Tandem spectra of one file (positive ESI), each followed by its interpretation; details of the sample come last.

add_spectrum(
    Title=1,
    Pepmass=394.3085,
    ions=[(93.044, 5, "C5H5N2+"), (110.038, 6), (110.070, 26, "C5H8N3+"), (111.076, 6), (125.097, 6, "C8H13O+"), (125.128, 6), (126.999, 6), (132.083, 6), (139.964, 5), (156.076, 36, "C6H10N3O2+"), (157.092, 8), (165.083, 6), (204.138, 7, "C13H18NO+ (loss of C9H22N2O2)"), (207.100, 5, "C12H15O3+ (loss of C10H25N3)"), (235.118, 6), (243.139, 6), (284.108, 6), (287.162, 6), (312.114, 6), (329.178, 6), (337.233, 5), (347.180, 6), (348.296, 10, "C21H38N3O+ (loss of CH2O2)"), (369.183, 6), (376.296, 12, "C22H38N3O2+ (loss of H2O)"), (394.305, 100, "precursor")]
)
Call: [M+H]+ of C22H39N3O3; a weak lead is C16:0 N-Acyl Histidine, CCCCCCCCCCCCCCCC(=O)NC(Cc1cnc[nH]1)C(=O)O or something close to it. Class: Carboxylic acids and derivatives. Confidence 0.58. Retention 5.4 min.
Candidates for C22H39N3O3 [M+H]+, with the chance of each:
  C16:0 N-Acyl Histidine, CCCCCCCCCCCCCCCC(=O)NC(Cc1cnc[nH]1)C(=O)O, p=0.28
  CCCCCCCCCCCCCC(=O)NC(Cc1cnc[nH]1)C(=O)OCC, p=0.05
  something else, p=0.67

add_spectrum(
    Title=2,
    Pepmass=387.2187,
    ions=[(91.051, 8), (93.065, 8), (99.045, 8, "C5H7O2+"), (105.037, 9), (107.049, 8, "C7H7O+"), (129.095, 8), (130.073, 11), (133.065, 8, "C9H9O+"), (135.078, 9, "C9H11O+"), (136.918, 8), (141.128, 8, "C9H17O+"), (144.089, 9), (145.059, 10), (147.076, 12), (149.010, 8), (173.095, 12, "C12H13O+"), (175.110, 8, "C12H15O+"), (181.124, 8), (184.103, 8), (191.105, 100, "C12H15O2+ (loss of C11H16O3)"), (192.109, 16), (219.129, 8), (228.128, 8), (237.149, 29, "C14H21O3+ (loss of C9H10O2)"), (254.252, 20), (289.163, 8), (301.038, 10), (316.061, 8), (316.188, 9), (326.304, 8), (340.281, 8), (359.141, 8), (367.257, 11), (384.319, 15), (385.257, 14), (385.321, 12)]
)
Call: Tentatively CCOCC(O)COc1ccc(C(C)(C)c2ccc(OCC3CO3)cc2)cc1 (C23H30O5, [M+H]+). A better scan would help confirm this. Confidence 0.62. Retention 5.5 min.
Candidates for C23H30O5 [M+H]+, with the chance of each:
  CCOCC(O)COc1ccc(C(C)(C)c2ccc(OCC3CO3)cc2)cc1, p=0.62
  something else, p=0.38

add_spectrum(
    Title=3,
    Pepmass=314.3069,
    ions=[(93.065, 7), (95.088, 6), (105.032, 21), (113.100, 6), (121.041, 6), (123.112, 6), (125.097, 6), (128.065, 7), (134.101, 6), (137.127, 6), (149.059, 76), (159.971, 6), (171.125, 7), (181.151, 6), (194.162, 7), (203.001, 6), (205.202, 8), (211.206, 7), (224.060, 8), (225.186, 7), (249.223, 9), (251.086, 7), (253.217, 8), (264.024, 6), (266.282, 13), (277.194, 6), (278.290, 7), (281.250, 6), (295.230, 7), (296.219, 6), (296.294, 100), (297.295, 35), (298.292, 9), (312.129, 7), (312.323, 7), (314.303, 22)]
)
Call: Ion formula C19H40NO2+; adduct and structure open. Retention 5.5 min.

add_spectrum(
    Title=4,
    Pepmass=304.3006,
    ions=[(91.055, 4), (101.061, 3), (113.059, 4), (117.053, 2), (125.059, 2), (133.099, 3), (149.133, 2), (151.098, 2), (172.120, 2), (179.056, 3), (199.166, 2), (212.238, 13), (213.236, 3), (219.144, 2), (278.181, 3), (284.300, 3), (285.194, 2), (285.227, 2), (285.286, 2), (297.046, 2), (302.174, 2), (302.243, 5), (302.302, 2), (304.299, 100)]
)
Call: Ion formula C21H38N+; adduct and structure open. Retention 5.5 min.

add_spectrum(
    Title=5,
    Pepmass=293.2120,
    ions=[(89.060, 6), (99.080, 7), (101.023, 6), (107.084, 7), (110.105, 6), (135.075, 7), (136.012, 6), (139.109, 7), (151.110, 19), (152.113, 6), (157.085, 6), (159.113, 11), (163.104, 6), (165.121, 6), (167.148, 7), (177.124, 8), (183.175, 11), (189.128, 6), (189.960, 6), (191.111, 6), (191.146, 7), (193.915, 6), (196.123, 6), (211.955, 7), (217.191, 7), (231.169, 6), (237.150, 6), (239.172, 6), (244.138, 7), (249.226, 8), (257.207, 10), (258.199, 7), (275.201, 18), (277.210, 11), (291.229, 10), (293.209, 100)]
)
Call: Best ion formula, uncertain: C18H29O3+. A better scan would help confirm this. Retention 5.6 min.

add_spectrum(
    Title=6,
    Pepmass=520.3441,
    ions=[(104.106, 14, "C5H14NO+"), (121.102, 3, "C9H13+"), (122.060, 3, "C7H8NO+"), (124.999, 8, "C2H6O4P+"), (144.093, 3), (163.076, 7), (166.060, 2), (184.072, 34, "C5H15NO4P+"), (185.073, 5), (222.144, 3), (224.158, 3), (231.211, 3, "C17H27+"), (235.142, 3, "C11H24O3P+"), (252.197, 3, "C15H26NO2+"), (311.202, 3), (315.146, 4), (319.221, 3), (323.222, 3, "C19H31O4+ (loss of C7H20NO3P)"), (329.213, 3), (331.214, 3), (337.281, 3), (351.201, 3), (406.338, 3, "C22H49NO3P+ (loss of C4H2O4)"), (414.186, 3), (433.683, 4), (469.310, 3), (475.329, 3), (499.472, 3), (502.335, 5), (517.310, 2), (520.339, 100, "precursor")]
)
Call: Tentatively the lipid LPC 18:2 (C26H50NO7P, [M+H]+). Confidence 0.58. Retention 5.7 min.

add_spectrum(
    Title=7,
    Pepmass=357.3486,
    ions=[(105.033, 6), (133.102, 3), (163.074, 30), (193.116, 4), (245.224, 3), (263.234, 3), (264.230, 3), (296.293, 100, "C19H38NO+ (loss of C2H7NO)"), (297.297, 18), (298.300, 5), (355.277, 3), (357.346, 48, "precursor")]
)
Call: [M+H]+ of C21H44N2O2; a weak lead is 3-(hexadecanoylamino)-N,N-dimethylpropan-1-amine oxide, CCCCCCCCCCCCCCCC(=O)NCCC[N+](C)(C)[O-] or something close to it. A better scan would help confirm this. Confidence 0.55. Retention 5.7 min.
Candidates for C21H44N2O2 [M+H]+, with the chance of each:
  3-(hexadecanoylamino)-N,N-dimethylpropan-1-amine oxide, CCCCCCCCCCCCCCCC(=O)NCCC[N+](C)(C)[O-], p=0.55
  something else, p=0.45

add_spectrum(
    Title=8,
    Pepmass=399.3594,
    ions=[(209.118, 3), (296.294, 100, "C19H38NO+ (loss of C4H9NO2)"), (297.296, 19), (399.357, 12, "precursor")]
)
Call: [M+H]+ of C23H46N2O3; probably pendecamaine, CCCCCCCCCCCCCCCC(=O)NCCC[N+](C)(C)CC(=O)[O-] or a near isomer. Class: Carboxylic acids and derivatives. Confidence 0.78. Retention 5.7 min.
Candidates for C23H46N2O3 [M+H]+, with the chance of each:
  pendecamaine, CCCCCCCCCCCCCCCC(=O)NCCC[N+](C)(C)CC(=O)[O-], p=0.78
  something else, p=0.22

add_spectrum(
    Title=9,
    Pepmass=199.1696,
    ions=[(95.088, 12), (97.065, 7, "C6H9O+ (loss of C6H14O)"), (99.076, 6), (99.108, 7), (100.074, 5), (101.097, 7, "C6H13O+ (loss of C6H10O)"), (107.085, 13, "C8H11+ (loss of C4H12O2)"), (108.093, 6), (109.101, 5, "C8H13+ (loss of C4H10O2)"), (113.964, 5), (115.957, 6), (117.933, 6), (121.100, 15, "C9H13+ (loss of C3H10O2)"), (123.117, 10, "C9H15+ (loss of C3H8O2)"), (125.096, 11, "C8H13O+ (loss of C4H10O)"), (128.103, 7), (128.946, 5), (133.952, 6), (135.116, 11, "C10H15+ (loss of C2H8O2)"), (137.131, 6, "C10H17+ (loss of C2H6O2)"), (139.110, 15, "C9H15O+ (loss of C3H8O)"), (139.142, 5), (142.962, 6), (143.107, 7, "C8H15O2+ (loss of C4H8)"), (156.963, 7), (158.965, 9), (161.130, 13), (163.147, 100, "C12H19+ (loss of 2 H2O)"), (164.146, 10), (170.151, 6), (175.025, 5), (176.966, 6), (181.161, 17), (187.121, 6)]
)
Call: Likely formula C12H22O2 ([M+H]+, ion C12H23O2+). Class: Lactones. Confidence 0.91. Retention 5.8 min.
Candidates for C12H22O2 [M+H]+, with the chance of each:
  7-Hexyloxepan-2-one, CCCCCCC1CCCCC(=O)O1, p=0.11
  5-Dodecanolide, CCCCCCCC1CCCC(=O)O1, p=0.10
  10-Methylundecan-5-olide, CC(C)CCCCC1CCCC(=O)O1, p=0.04
  something else, p=0.75

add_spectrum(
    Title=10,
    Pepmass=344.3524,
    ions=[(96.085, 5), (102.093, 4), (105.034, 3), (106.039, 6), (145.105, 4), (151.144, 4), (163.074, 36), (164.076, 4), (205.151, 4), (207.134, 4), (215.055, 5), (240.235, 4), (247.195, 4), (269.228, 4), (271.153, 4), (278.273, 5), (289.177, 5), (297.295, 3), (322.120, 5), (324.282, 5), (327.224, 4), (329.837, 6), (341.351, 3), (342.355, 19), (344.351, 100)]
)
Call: Best ion formula, uncertain: C21H46NO2+. A better scan would help confirm this. Retention 5.8 min.

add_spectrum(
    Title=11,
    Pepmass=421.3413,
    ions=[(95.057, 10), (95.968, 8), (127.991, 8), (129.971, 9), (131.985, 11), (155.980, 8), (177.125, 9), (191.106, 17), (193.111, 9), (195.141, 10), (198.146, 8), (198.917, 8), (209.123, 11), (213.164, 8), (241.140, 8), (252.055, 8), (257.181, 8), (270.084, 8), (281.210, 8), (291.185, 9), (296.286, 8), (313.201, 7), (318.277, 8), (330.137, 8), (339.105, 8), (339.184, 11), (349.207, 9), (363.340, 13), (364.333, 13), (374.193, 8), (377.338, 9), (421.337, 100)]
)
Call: Best ion formula, uncertain: C23H46N2NaO3+. This ion alone may not settle the call. Retention 5.8 min.

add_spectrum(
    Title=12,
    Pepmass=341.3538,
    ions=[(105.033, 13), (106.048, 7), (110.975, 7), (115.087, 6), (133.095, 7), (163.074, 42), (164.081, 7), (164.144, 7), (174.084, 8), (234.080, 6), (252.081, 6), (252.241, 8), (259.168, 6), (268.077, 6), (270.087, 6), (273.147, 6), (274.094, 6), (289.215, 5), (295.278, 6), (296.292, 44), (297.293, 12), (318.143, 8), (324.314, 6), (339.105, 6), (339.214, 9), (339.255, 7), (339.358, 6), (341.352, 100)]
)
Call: Best ion formula, uncertain: C21H45N2O+. A better scan would help confirm this. Retention 5.8 min.

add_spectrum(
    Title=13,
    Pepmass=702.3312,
    ions=[(105.033, 14, "C7H5O+"), (106.036, 4), (163.074, 32, "C10H11O2+"), (164.078, 7), (343.151, 15, "C20H23O5+"), (344.152, 5), (360.183, 3), (365.134, 100)]
)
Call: Tentatively Di(propylene glycol) dibenzoate, CC(COCC(C)OC(=O)c1ccccc1)OC(=O)c1ccccc1 (C20H22O5, [2M+NH4]+). This ion alone may not settle the call. Confidence 0.51. Retention 5.9 min.

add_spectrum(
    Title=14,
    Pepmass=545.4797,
    ions=[(105.067, 8, "C8H9+"), (107.084, 9, "C8H11+"), (111.115, 8, "C8H15+"), (121.100, 21, "C9H13+"), (129.086, 7), (133.087, 8), (135.114, 8), (139.116, 8), (140.963, 8), (144.110, 8), (146.100, 8), (149.127, 8), (155.140, 8), (159.059, 7), (181.084, 7, "C10H13O3+"), (183.185, 7), (185.156, 13), (189.131, 8), (193.155, 8), (199.164, 7), (219.210, 19, "C16H27+"), (237.220, 23, "C16H29O+"), (242.139, 10), (252.209, 7), (255.230, 100, "C16H31O2+"), (256.235, 31), (271.139, 10), (280.723, 9), (291.189, 11), (319.214, 7), (321.224, 8, "C16H33O6+"), (341.280, 7), (507.489, 8), (511.367, 10), (517.010, 9), (538.001, 9)]
)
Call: Best ion formula, uncertain: C32H65O6+. Confidence 0.60. Retention 6.0 min.

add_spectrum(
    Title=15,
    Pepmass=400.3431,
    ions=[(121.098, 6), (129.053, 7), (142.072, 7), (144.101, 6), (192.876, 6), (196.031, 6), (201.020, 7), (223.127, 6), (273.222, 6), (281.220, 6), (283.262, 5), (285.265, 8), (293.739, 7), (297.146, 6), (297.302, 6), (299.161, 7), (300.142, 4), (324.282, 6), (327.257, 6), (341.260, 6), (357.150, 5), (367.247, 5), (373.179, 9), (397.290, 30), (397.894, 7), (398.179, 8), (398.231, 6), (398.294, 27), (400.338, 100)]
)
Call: Best ion formula, uncertain: C23H46NO4+. A better scan would help confirm this. Retention 6.0 min.

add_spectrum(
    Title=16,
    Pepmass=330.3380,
    ions=[(98.105, 5), (102.091, 5, "C5H12NO+"), (105.033, 10), (106.050, 5), (107.072, 7), (109.102, 16, "C8H13+"), (119.085, 11), (120.065, 6), (131.070, 6), (147.037, 7), (149.060, 30), (166.004, 6), (171.172, 5, "C11H23O+ (loss of C9H21NO)"), (186.091, 5), (187.036, 6), (194.131, 7), (203.051, 6), (219.215, 6), (223.052, 5), (238.106, 6), (239.205, 8), (249.228, 6), (252.996, 9), (261.124, 7), (277.285, 5, "C20H37+ (loss of 2 H2O + NH3)"), (282.311, 13, "C19H40N+ (loss of CH4O2)"), (284.295, 6, "C18H38NO+ (loss of C2H6O)"), (291.029, 5), (294.312, 10, "C20H40N+ (loss of 2 H2O)"), (295.223, 5), (311.198, 6), (312.324, 100, "C20H42NO+ (loss of H2O)"), (313.326, 29), (314.324, 5), (328.318, 32), (330.335, 35, "precursor")]
)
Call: Best ion formula, uncertain: C20H44NO2+. Confidence 0.86. Retention 6.0 min.

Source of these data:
Organism: Homo sapiens
Instrument: maXis
Study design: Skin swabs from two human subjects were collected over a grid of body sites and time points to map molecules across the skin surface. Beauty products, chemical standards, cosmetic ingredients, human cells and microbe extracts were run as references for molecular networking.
Sample metadata: material: skin swab
Title: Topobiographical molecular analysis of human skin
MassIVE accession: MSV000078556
